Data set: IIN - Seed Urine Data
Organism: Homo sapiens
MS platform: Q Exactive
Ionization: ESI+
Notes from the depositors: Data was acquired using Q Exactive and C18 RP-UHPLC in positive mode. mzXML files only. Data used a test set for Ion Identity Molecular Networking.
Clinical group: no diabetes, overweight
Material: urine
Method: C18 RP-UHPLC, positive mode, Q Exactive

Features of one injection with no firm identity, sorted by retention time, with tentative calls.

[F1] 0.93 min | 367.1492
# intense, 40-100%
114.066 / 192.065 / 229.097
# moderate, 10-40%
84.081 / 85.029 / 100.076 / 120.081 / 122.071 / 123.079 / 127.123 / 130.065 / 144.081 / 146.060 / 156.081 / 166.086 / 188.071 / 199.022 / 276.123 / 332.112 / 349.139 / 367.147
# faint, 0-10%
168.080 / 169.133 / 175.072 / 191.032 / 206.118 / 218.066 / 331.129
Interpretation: Likely formula C17H22N2O7 ([M+H]+, ion C17H23N2O7+). (p = 0.80).
Annotated peaks: 367.147 = C17H23N2O7+ precursor; 349.139 = C17H21N2O6+; 332.112 = C17H18NO6+; 331.129 = C17H19N2O5+; 276.123 = C15H18NO4+; 229.097 = C13H13N2O2+; 218.066 = C8H12NO6+; 206.118 = C12H16NO2+; 192.065 = C10H10NO3+; 188.071 = C11H10NO2+; 175.072 = C6H11N2O4+; 169.133 = C9H17N2O+; 168.080 = C12H10N+; 166.086 = C9H12NO2+; 156.081 = C11H10N+; 146.060 = C9H8NO+; 144.081 = C10H10N+; 130.065 = C9H8N+; 127.123 = C7H15N2+; 120.081 = C8H10N+; 100.076 = C5H10NO+; 85.029 = C4H5O2+; 84.081 = C5H10N+

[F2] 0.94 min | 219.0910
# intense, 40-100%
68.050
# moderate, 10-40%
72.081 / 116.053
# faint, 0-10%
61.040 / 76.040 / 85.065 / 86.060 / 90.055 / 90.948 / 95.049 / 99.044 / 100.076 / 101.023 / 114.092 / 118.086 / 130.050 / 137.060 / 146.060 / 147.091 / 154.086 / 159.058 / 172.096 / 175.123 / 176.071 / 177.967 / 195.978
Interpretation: Small ions: 72.081 C4H10N+, 68.050 C4H6N+. Tentative formulas, best first: C7H15N4O2S+ (score 0.24, explains 66%); C15H11N2+ (score 0.12, explains 29%). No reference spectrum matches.

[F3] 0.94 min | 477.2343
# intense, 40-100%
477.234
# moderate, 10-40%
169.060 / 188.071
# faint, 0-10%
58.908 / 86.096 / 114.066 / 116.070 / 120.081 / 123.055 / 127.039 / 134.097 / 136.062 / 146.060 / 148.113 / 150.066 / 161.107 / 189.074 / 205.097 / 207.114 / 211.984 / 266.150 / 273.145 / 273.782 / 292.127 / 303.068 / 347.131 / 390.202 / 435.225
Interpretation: Small ions: 169.060 C7H9N2O3+, 161.107 C10H13N2+, 148.113 C10H14N+, 136.062 C5H6N5+, 134.097 C9H12N+, 127.039 C6H7O3+, 123.055 C6H7N2O+, 120.081 C8H10N+, 116.070 C5H10NO2+, 114.066 C4H8N3O+, 86.096 C5H12N+. Tentative formulas, best first: C23H33N4O7+ (score 0.18, explains 90%). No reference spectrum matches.
